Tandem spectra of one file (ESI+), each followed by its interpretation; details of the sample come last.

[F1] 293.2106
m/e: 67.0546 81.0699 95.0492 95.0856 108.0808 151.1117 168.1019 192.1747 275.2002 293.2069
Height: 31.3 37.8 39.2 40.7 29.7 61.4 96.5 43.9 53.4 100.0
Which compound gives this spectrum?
Mass differences fit H2O to 275.2002. Small ions: 151.1117 C10H15O+, 95.0856 C7H11+, 95.0492 C6H7O+, 81.0699 C6H9+, 67.0546 C5H7+. Eluted at 4.2 min.

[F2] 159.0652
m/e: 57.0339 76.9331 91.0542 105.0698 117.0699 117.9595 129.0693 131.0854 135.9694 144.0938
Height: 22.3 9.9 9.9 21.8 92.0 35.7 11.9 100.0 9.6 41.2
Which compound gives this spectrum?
Ion formula probably C7H11O4+. A better scan would help confirm this. Eluted at 4.2 min.

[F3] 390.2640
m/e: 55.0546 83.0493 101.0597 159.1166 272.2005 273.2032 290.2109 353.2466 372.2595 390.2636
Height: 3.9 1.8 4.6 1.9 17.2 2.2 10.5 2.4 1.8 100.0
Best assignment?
Ion formula probably C23H36NO4+. Eluted at 4.2 min.
Peak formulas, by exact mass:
55.0546 C4H7+
83.0493 C5H7O+
101.0597 C5H9O2+
159.1166 C12H15+
272.2005 C18H26NO+ loss of C5H10O3
290.2109 C18H28NO2+ loss of C5H8O2
390.2636 C23H36NO4+ (precursor)

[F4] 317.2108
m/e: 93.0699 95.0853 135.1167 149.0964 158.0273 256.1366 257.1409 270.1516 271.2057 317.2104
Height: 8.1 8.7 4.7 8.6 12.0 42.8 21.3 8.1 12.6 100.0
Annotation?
Ion C20H29O3+, likely [M+H]+ of C20H28O3; structure open. Eluted at 4.2 min.

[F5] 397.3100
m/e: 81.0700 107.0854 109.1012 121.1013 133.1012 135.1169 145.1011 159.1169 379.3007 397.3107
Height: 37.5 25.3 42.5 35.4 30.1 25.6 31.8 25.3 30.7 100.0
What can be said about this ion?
Mass differences fit H2O to 379.3007. Small ions: 159.1169 C12H15+, 145.1011 C11H13+, 135.1169 C10H15+, 133.1012 C10H13+, 121.1013 C9H13+, 109.1012 C8H13+, 107.0854 C8H11+, 81.0700 C6H9+. Eluted at 4.2 min.

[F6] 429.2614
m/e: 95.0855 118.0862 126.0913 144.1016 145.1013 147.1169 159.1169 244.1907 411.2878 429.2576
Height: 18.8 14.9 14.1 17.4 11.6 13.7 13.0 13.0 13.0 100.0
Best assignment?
Small ions: 159.1169 C12H15+, 147.1169 C11H15+, 145.1013 C11H13+, 144.1016 C7H14NO2+, 126.0913 C7H12NO+, 118.0862 C5H12NO2+, 95.0855 C7H11+. Eluted at 4.2 min.

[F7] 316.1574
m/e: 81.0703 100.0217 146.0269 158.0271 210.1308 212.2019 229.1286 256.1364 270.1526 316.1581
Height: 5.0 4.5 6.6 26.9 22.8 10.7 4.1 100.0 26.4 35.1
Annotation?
Ion formula probably C15H26NO4S+. A better scan would help confirm this. Eluted at 4.2 min.
Peak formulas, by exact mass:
81.0703 C6H9+
100.0217 C4H6NS+
146.0269 C5H8NO2S+ loss of C10H18O2
158.0271 C6H8NO2S+ loss of C9H18O2
210.1308 C12H20NS+ loss of C3H6O4
256.1364 C13H22NO2S+ loss of C2H4O2
270.1526 C14H24NO2S+ loss of CH2O2
316.1581 C15H26NO4S+ (precursor)

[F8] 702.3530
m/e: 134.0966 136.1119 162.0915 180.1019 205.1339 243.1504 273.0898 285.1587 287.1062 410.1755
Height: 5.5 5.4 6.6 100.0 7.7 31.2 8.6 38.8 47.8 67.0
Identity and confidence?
Small ions: 136.1119 C9H14N+, 134.0966 C9H12N+. Eluted at 4.3 min.

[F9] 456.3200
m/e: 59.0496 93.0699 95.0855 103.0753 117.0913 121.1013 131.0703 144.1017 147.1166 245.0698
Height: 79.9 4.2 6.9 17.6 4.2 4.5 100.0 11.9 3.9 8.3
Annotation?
Small ions: 144.1017 C7H14NO2+, 131.0703 C6H11O3+, 103.0753 C5H11O2+, 95.0855 C7H11+, 59.0496 C3H7O+. Eluted at 4.3 min.

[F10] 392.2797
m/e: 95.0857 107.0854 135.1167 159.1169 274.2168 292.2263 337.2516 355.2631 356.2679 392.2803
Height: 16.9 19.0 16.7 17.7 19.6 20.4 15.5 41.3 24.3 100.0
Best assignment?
Ion formula C23H38NO4+; adduct and structure open. Likely class: Steroids and steroid derivatives. Eluted at 4.3 min.
Peak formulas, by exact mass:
95.0857 C7H11+
107.0854 C8H11+
135.1167 C10H15+
159.1169 C12H15+
274.2168 C18H28NO+ loss of C5H10O3
292.2263 C18H30NO2+ loss of C5H8O2
392.2803 C23H38NO4+ (precursor)

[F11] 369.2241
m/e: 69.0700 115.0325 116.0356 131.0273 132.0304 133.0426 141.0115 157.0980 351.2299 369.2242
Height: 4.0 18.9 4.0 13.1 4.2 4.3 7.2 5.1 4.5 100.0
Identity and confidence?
Ion formula probably C18H34NaO6+. The call may need more than this one scan. Eluted at 4.3 min.

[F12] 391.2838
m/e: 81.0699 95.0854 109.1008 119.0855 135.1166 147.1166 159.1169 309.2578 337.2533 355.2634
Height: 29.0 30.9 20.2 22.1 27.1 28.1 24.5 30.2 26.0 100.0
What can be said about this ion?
Ion C24H39O4+, likely [M+H]+ of C24H38O4; structure open. Likely class: Steroids and steroid derivatives. Eluted at 4.3 min.
Candidates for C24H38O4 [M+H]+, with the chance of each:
0.30 Apocholic acid, CC(CCC(=O)O)C1CCC2=C3CCC4CC(O)CCC4(C)C3CC(O)C21C
0.08 CC(CCC(=O)O)C1CCC2C3CCC4CCCCC4(C)C3C(=O)C(O)C12C
0.06 3beta-Hydroxy-11-oxo-5beta-cholan-24-oic Acid, CC(CCC(=O)O)C1CCC2C3CCC4CC(O)CCC4(C)C3C(=O)CC12C
0.04 3a,7k-chenodeoxy-cholic-acid, CC(CCC(=O)O)C1CCC2C3C(=O)CC4CC(O)CCC4(C)C3CCC12C
0.52 other
Peak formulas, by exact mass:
81.0699 C6H9+
95.0854 C7H11+
109.1008 C8H13+
119.0855 C9H11+
135.1166 C10H15+
147.1166 C11H15+
159.1169 C12H15+
309.2578 C23H33+ loss of CH6O4
337.2533 C24H33O+ loss of 3 H2O
355.2634 C24H35O2+ loss of 2 H2O

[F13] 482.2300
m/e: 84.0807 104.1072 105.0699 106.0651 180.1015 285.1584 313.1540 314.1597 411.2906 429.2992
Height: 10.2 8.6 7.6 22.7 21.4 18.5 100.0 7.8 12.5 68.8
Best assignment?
Small ions: 106.0651 C7H8N+, 105.0699 C8H9+, 104.1072 C5H14NO+, 84.0807 C5H10N+. Eluted at 4.3 min.

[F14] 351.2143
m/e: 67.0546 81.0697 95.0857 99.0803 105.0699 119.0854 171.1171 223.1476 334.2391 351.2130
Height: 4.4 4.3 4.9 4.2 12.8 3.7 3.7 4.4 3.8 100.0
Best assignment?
Ion formula probably C18H32NaO5+. A better scan would help confirm this. Eluted at 4.3 min.
Peak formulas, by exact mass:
67.0546 C5H7+
81.0697 C6H9+
95.0857 C7H11+
99.0803 C6H11O+
105.0699 C8H9+
119.0854 C9H11+
171.1171 C13H15+ loss of C5H17NaO5
223.1476 C17H19+ loss of CH13NaO5
351.2130 C18H32NaO5+ (precursor)

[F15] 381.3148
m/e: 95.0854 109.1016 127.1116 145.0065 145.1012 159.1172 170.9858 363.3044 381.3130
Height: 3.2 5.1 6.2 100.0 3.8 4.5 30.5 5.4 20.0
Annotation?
Ion formula C27H41O+; adduct and structure open. Some main peaks are unassigned, so the spectrum may be mixed. Eluted at 4.4 min.

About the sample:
Organism: Mus musculus
Acquired on: Q Exactive
Method: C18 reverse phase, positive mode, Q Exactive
Latitude and longitude as deposited: 42.06 N, 87.67 W
Material: stool
Sleep: sleep deprivation
Extract: methanol-water (1:1)
Time: surgery
Treatment: BBS (control)
Strain: C57BL/6N
Project: ONR Primary - Stool
Keywords: sleep, GNPS, ONR, Stool, Metabolomics
Repository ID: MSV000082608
